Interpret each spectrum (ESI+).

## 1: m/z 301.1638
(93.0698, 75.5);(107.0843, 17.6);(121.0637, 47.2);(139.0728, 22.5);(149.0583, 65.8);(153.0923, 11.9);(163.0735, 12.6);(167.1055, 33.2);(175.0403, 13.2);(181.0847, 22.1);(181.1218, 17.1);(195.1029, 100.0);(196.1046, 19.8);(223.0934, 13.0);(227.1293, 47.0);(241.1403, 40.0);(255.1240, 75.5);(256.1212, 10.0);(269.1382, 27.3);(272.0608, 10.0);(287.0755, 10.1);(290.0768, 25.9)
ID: Best ion formula, uncertain: C15H25O6+. A better scan would help confirm this. It comes off at 5.9 min.

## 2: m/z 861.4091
(147.0299, 1.2);(163.0587, 1.3) [C6H11O5+];(259.0800, 1.5) [C11H15O7+];(338.0989, 2.2) [C16H18O8+•];(340.1177, 6.3);(341.1129, 1.9);(358.1626, 2.9) [C17H26O8+•];(358.6655, 1.0);(365.1058, 3.2);(421.1234, 1.6);(422.1369, 1.1);(439.1927, 1.8);(509.1481, 1.4);(527.1613, 3.3) [C20H31O16+];(537.3011, 16.5) [C27H46NaO9+];(538.3060, 3.2);(699.3592, 8.7);(700.3596, 3.0);(701.3608, 1.6);(858.4036, 1.5);(859.4112, 1.1);(861.4089, 100.0) [precursor]
ID: Best ion formula, uncertain: C39H66NaO19+. (p = 0.58). It comes off at 5.8 min.

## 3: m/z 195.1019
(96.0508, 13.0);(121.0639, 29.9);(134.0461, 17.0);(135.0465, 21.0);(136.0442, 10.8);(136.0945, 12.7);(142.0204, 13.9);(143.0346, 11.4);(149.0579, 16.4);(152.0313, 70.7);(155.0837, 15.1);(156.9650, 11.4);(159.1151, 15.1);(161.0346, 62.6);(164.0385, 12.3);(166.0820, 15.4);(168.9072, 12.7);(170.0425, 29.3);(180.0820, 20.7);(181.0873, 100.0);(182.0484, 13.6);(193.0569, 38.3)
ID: Best ion formula, uncertain: C11H15O3+. Much of the strong signal is not assigned to this ion. It comes off at 5.8 min.

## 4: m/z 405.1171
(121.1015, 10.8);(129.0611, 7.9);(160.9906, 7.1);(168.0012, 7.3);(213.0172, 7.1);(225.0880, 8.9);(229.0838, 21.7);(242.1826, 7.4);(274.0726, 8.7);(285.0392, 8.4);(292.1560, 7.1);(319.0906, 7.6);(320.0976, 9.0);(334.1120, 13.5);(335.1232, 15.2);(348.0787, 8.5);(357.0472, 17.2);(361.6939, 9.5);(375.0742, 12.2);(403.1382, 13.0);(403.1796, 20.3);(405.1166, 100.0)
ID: The ion is C20H21O9+. A better scan would help confirm this. It comes off at 5.9 min.

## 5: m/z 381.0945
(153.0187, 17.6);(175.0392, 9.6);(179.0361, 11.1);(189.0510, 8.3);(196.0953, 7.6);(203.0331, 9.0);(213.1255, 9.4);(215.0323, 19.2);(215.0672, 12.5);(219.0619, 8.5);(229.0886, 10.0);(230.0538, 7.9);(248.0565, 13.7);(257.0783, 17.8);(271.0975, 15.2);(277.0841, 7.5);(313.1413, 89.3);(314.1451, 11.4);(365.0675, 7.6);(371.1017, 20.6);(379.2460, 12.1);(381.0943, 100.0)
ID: Best ion formula, uncertain: C19H18NaO7+. A better scan would help confirm this. It comes off at 5.6 min.

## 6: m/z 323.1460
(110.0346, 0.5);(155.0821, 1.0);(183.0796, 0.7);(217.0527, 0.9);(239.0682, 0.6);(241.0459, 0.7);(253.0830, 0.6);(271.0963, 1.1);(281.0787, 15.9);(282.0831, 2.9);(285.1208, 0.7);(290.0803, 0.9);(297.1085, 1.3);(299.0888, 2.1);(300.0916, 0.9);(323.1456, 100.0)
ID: The ion is C15H24NaO6+. This ion alone may not settle the call. It comes off at 5.5 min.

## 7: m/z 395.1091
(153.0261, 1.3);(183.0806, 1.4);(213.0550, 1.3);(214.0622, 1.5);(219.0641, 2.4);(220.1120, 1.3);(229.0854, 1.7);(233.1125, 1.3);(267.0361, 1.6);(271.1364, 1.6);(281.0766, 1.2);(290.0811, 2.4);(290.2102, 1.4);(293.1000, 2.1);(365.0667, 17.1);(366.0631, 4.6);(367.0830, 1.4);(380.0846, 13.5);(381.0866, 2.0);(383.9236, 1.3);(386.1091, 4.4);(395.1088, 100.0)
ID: Ion C20H20NaO7+, likely [M+Na]+ of C20H20O7; structure open. It comes off at 5.6 min.

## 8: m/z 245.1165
(118.0732, 2.3);(128.0608, 5.1);(131.0476, 13.7) [C9H7O+ (C6H10O2 lost)];(132.0518, 4.3);(159.0443, 5.6) [C10H7O2+ (C5H10O lost)];(175.0372, 2.8) [C10H7O3+ (C5H10 lost)];(181.0138, 2.6);(187.0362, 5.6);(188.0450, 2.3);(188.0582, 2.7);(189.0528, 50.9) [C11H9O3+ (C4H8 lost)];(190.0542, 6.3);(202.0529, 4.3);(203.0643, 2.4);(210.0672, 3.1);(215.0626, 2.8);(219.0781, 4.4);(219.2157, 3.2);(229.0243, 2.3);(229.0852, 4.8) [C14H13O3+ (CH4 lost)];(243.0984, 4.5);(245.1174, 100.0) [precursor]
ID: Tentatively Osthole, COc1ccc2ccc(=O)oc2c1CC=C(C)C (C15H16O3, [M+H]+). (p = 0.57). It comes off at 5.9 min.
Chance of each structure: Osthole, COc1ccc2ccc(=O)oc2c1CC=C(C)C as [M+H]+, p=57% | Osthol, COc1ccc2ccc(=O)oc2c1CCC(C)(C)O as [M+H-H2O]+, p=4% | something else, p=39%

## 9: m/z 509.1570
(229.0849, 3.1);(244.0633, 3.9);(251.0681, 52.2);(252.0730, 9.0);(259.0972, 2.8);(266.0638, 2.1);(269.0787, 7.6);(273.0580, 2.8);(280.1341, 2.0);(281.0786, 100.0);(282.0801, 13.2);(283.0861, 3.5);(289.0743, 2.5);(290.0830, 2.4);(299.0920, 15.9) [C17H15O5+];(300.0952, 6.1);(327.1674, 2.7);(401.1117, 3.3);(402.1191, 2.8);(411.1300, 2.3);(451.0001, 2.5)
ID: Ion C29H26NaO7+, likely [M+Na]+ of C29H26O7; structure open. A better scan would help confirm this. (p = 0.79). It comes off at 5.5 min.

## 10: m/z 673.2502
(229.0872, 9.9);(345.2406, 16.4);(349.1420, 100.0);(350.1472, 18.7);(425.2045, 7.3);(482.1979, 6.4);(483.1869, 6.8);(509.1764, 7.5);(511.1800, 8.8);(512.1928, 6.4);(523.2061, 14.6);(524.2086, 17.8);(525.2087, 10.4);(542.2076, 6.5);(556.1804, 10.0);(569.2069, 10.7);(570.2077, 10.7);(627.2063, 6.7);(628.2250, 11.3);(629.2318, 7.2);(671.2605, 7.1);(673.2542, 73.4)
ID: Precursor loses CH3NO to 628.2250, C12H20O10 to 349.1420. It comes off at 5.6 min.

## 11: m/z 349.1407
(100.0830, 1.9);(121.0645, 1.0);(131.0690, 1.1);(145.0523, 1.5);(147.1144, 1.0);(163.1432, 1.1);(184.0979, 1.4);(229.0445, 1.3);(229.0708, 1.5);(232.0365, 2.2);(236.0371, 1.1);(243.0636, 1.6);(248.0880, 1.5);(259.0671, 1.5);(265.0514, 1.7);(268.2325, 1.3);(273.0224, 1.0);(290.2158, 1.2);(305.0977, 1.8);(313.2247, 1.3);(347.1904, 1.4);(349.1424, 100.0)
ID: The ion is C20H22NaO4+. This ion alone may not settle the call. It comes off at 6.1 min.

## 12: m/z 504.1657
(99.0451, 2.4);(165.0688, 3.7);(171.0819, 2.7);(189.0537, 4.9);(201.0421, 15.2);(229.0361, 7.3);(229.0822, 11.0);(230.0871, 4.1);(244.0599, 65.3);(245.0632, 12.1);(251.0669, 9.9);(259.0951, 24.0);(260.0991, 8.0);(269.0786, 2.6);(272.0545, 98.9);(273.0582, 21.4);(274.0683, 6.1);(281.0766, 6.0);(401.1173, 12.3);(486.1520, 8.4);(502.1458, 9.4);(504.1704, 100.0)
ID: No confident match or formula. It comes off at 5.4 min.

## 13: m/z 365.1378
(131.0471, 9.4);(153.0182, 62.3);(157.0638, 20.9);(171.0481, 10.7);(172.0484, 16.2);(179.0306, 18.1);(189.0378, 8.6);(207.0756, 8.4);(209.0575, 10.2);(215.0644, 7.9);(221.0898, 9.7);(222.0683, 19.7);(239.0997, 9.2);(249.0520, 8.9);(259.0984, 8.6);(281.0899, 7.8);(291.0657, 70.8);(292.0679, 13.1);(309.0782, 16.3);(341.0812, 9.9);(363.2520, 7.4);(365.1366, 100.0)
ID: Ion C22H21O5+, likely [M+H]+ of C22H20O5; structure open. It comes off at 5.7 min.

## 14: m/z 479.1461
(131.0436, 3.5);(221.1497, 2.4);(223.0922, 2.8);(229.0820, 3.6);(249.1102, 2.5);(249.1816, 5.4);(250.9420, 2.6);(250.9620, 2.7);(251.0670, 100.0) [C14H12NaO3+];(252.0686, 21.4);(253.0749, 3.3);(253.0998, 2.4);(267.0540, 2.9);(269.0832, 16.2);(270.0788, 4.9);(273.0400, 2.7);(304.0722, 3.2);(328.2177, 2.5);(343.0578, 2.6);(470.6812, 2.5);(476.7963, 4.6);(477.2486, 3.5)
ID: Best ion formula, uncertain: C28H24NaO6+. A better scan would help confirm this. (p = 0.89). It comes off at 5.9 min.

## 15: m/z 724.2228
(165.0910, 2.1);(233.0074, 2.0);(308.0923, 2.3);(310.1046, 13.0) [C18H16NO4+];(311.1087, 4.6);(338.1008, 11.4) [C19H16NO5+];(349.1357, 2.9);(353.1570, 2.1);(365.0624, 20.2) [C20H13O7+];(366.0650, 3.7);(380.0875, 15.5);(381.0915, 3.3);(395.1101, 100.0) [C22H19O7+];(396.1132, 27.3);(397.1208, 4.3) [C29H17O2+];(413.1184, 2.8);(463.1711, 2.8);(498.1559, 2.4);(690.2213, 2.0);(706.2045, 4.5);(724.2266, 21.7) [precursor]
ID: Best ion formula, uncertain: C36H38NO15+. (p = 0.68). It comes off at 5.6 min.

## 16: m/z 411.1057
(81.0319, 6.7);(85.0238, 5.8);(93.0678, 7.8);(97.9899, 6.3);(105.0019, 6.5);(107.0853, 8.1) [C8H11+];(119.0837, 95.5);(135.0775, 27.2) [C7H12NaO+];(147.0622, 5.9);(165.0206, 6.3);(175.0840, 7.6);(197.0731, 5.8);(223.1305, 6.2);(272.0560, 5.4);(281.0773, 5.9) [C15H14NaO4+ (C5H6O4 lost)];(290.0820, 17.3);(294.0801, 5.6);(354.1834, 7.3);(395.3056, 5.4);(409.1814, 7.3);(409.2157, 9.8);(411.1051, 100.0) [precursor]
ID: Best ion formula, uncertain: C20H20NaO8+. A better scan would help confirm this. (p = 0.81). It comes off at 6.0 min.

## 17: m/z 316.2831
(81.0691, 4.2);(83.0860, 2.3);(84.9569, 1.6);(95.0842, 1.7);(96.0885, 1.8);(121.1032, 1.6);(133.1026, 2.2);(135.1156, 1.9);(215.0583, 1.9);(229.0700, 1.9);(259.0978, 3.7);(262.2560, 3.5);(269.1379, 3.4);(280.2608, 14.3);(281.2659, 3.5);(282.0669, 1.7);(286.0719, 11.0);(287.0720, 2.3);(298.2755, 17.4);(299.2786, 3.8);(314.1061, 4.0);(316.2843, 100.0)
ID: Best ion formula, uncertain: C18H38NO3+. It comes off at 5.9 min.

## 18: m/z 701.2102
(123.0412, 8.4) [C5H8NaO2+];(187.1123, 7.2) [C13H15O+];(214.0896, 7.1);(230.0933, 10.0) [C15H13NNa+];(297.1223, 8.4);(327.1621, 8.9);(331.1562, 7.4);(334.1198, 8.3);(340.1192, 12.6);(341.1107, 10.6);(351.1689, 8.0);(362.1016, 100.0);(363.0988, 39.6);(378.0550, 6.9);(378.0893, 8.9);(433.1034, 7.4);(441.1136, 10.0);(443.1344, 7.4);(452.1305, 8.0);(479.1573, 7.4);(587.2774, 8.4);(698.3925, 8.9)
ID: Best ion formula, uncertain: C38H34N2NaO10+. This ion alone may not settle the call. (p = 0.64). It comes off at 5.8 min.

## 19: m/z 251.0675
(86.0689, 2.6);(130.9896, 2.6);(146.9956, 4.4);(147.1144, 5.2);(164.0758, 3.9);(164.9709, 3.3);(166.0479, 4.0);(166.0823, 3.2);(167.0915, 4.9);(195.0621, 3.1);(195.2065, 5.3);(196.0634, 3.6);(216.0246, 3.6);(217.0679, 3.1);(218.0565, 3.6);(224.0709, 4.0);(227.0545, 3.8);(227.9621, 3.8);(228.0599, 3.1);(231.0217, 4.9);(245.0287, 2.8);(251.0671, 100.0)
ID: The ion is C14H12NaO3+. This ion alone may not settle the call. It comes off at 5.9 min.

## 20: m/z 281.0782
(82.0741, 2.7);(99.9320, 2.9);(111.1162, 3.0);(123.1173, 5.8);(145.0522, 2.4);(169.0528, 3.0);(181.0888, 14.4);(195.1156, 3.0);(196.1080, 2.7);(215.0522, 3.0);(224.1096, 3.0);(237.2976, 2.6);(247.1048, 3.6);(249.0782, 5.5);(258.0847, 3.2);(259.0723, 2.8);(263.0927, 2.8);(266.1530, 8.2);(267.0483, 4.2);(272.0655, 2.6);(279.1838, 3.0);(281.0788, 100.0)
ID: Best ion formula, uncertain: C15H14NaO4+. A better scan would help confirm this. It comes off at 5.7 min.

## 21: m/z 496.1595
(186.0526, 2.6);(202.0883, 2.7);(215.0561, 13.3) [C12H9NO3+•];(229.0869, 1.9);(243.0517, 8.2);(251.0637, 2.6);(254.0775, 2.7);(258.0763, 84.1) [C14H12NO4+];(259.0786, 18.2);(265.0813, 4.3);(267.0965, 6.9);(270.0730, 3.0);(271.0847, 4.1);(273.0594, 3.7) [C11H13O8+];(273.1590, 1.9);(285.1130, 2.2);(286.0698, 73.2) [C15H12NO5+];(287.0735, 19.7);(288.0866, 4.4) [C15H14NO5+];(289.0908, 3.1);(478.1487, 5.0) [C26H24NO8+ (H2O lost)];(496.1607, 100.0) [precursor]
ID: Ion C26H26NO9+, likely [M+H]+ of C26H25NO9; structure open. (p = 0.75). It comes off at 5.6 min.
Chance of each structure for C26H25NO9 [M+H]+: COc1cc(O)c2c(=O)c3ccc4c(c3n(C)c2c1)OC(CO)C(c1cc(OC)c(O)c(OC)c1)O4 (in silico), p=14% | something else, p=86%

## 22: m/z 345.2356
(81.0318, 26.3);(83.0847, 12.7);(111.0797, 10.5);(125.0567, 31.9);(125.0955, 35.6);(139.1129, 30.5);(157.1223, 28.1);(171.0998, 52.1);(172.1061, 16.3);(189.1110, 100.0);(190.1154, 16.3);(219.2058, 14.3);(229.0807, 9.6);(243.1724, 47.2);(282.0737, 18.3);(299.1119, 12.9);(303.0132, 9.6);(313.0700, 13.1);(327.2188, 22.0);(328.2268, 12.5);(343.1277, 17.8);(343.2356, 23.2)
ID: Fragments with one fitting formula: 83.0847 C6H11+. It comes off at 5.8 min.

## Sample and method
Organism: Citrus sinensis
Mass spectrometer: maXis 4G
Preparation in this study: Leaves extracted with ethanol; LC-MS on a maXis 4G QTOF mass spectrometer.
Material: leaf
Method: maXis 4G LC-MS
Extract: ethanol
Title: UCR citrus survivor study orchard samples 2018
